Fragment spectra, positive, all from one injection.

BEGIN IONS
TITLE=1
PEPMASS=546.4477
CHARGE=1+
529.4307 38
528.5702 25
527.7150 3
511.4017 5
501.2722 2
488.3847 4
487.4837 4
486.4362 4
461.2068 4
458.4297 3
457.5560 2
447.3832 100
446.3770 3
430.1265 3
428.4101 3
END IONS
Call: Ion formula probably C34H60NO4+. Confidence 0.56. It comes off at 88.3 min.

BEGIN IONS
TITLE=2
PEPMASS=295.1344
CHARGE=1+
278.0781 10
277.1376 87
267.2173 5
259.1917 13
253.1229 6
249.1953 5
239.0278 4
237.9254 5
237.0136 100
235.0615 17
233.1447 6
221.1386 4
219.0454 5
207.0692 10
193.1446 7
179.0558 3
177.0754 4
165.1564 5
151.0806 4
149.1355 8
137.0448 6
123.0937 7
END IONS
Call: Likely siloxane background ion. This scan alone may not settle the call. Confidence 0.93. It comes off at 87.4 min.

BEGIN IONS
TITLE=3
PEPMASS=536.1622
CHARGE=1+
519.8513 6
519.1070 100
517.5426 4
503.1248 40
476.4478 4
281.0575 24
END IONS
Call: Likely siloxane background ion. This scan alone may not settle the call. Confidence 0.93. It comes off at 87.5 min.

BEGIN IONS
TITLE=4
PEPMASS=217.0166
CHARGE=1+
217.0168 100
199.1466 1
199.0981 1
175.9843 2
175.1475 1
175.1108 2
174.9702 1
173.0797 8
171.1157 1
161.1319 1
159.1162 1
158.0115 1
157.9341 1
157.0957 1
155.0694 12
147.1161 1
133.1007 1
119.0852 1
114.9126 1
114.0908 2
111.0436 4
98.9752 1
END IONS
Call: Losses from the precursor: C3H6 to 174.9702. By mass alone: 111.0436 C6H7O2+. It comes off at 87.9 min.

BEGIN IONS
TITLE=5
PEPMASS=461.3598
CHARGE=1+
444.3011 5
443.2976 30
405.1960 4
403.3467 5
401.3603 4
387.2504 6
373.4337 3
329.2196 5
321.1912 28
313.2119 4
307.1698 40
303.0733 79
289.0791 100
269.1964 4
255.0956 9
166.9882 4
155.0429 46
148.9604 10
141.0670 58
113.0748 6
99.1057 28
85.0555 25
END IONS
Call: Ion formula probably C29H49O4+. This scan alone may not settle the call. Some main peaks are unassigned, so the spectrum may be mixed. It comes off at 88.4 min.

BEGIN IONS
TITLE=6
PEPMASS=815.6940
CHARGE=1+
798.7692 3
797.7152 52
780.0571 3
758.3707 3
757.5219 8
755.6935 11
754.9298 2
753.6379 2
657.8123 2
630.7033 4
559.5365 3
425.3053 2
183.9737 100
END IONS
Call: Composition C47H96N2O6P+; not identified further. It comes off at 88.4 min.

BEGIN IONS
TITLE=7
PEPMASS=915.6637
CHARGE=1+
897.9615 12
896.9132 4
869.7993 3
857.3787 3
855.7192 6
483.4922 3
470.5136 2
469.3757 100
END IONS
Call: Ion formula probably C56H92NaO8+. This scan alone may not settle the call. Some main peaks are unassigned, so the spectrum may be mixed. It comes off at 87.8 min.

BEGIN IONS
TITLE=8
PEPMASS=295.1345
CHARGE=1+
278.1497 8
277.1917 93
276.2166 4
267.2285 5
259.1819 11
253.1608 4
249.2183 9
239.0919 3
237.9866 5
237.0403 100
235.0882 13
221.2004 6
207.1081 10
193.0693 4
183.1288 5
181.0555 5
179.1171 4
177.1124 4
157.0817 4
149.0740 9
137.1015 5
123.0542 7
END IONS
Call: Likely siloxane background ion. This scan alone may not settle the call. Confidence 0.93. It comes off at 88.5 min.

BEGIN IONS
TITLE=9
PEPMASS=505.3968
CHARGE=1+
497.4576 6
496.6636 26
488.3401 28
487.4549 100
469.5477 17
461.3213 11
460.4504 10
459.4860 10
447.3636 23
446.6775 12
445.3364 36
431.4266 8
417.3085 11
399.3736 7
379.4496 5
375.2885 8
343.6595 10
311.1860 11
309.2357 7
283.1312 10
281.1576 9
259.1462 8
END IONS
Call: Ion formula probably C30H53N2O4+. This scan alone may not settle the call. Some main peaks are unassigned, so the spectrum may be mixed. It comes off at 87.8 min.

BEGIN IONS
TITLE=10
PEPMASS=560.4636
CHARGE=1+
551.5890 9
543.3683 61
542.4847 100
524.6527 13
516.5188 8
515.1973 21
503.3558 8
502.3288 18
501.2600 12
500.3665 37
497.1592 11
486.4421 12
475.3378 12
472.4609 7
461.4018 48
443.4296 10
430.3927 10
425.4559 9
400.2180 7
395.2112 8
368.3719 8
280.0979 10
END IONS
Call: Ion formula probably C35H62NO4+. This scan alone may not settle the call. It comes off at 88.5 min.

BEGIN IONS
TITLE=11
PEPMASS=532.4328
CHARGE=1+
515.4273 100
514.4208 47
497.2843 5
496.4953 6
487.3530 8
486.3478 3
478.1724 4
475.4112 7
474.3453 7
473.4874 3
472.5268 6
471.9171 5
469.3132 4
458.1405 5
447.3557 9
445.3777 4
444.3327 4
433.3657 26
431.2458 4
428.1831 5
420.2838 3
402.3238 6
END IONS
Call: Ion formula probably C33H58NO4+. It comes off at 87.6 min.

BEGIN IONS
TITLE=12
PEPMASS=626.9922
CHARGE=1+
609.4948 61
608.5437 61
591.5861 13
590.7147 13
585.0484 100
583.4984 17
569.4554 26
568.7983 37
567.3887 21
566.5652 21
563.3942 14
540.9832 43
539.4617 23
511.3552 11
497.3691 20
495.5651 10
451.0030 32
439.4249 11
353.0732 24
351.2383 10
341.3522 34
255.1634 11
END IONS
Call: Likely inorganic or metal-containing ion. This scan alone may not settle the call. Confidence 0.78. It comes off at 88.6 min.

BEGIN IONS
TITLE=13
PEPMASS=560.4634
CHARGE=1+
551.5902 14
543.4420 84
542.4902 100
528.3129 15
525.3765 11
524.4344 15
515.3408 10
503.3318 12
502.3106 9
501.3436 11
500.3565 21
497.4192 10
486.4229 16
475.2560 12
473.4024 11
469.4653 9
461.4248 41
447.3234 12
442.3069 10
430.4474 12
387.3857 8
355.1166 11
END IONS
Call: Ion formula probably C35H62NO4+. This scan alone may not settle the call. It comes off at 87.5 min.

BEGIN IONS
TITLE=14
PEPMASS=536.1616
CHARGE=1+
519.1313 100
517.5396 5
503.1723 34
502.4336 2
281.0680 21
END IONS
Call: Likely siloxane background ion. This scan alone may not settle the call. Confidence 0.93. It comes off at 88.6 min.

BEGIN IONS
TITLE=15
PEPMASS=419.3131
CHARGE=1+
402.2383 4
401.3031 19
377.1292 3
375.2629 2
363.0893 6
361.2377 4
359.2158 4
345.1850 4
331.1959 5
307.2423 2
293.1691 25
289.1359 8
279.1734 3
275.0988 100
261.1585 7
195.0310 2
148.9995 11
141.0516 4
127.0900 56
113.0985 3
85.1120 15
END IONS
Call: Losses from the precursor: H2O to 401.3031. Ion formula probably C26H43O4+. This scan alone may not settle the call. Some main peaks are unassigned, so the spectrum may be mixed. It comes off at 87.9 min.

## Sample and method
Source: Mus musculus
Instrument: LTQ Orbitrap Velos
Sample: method: lipidomics LC-MS/MS positive mode, LTQ Orbitrap Velos; treatment: mock infection (PBS); material: lung; time: 2 days
Project: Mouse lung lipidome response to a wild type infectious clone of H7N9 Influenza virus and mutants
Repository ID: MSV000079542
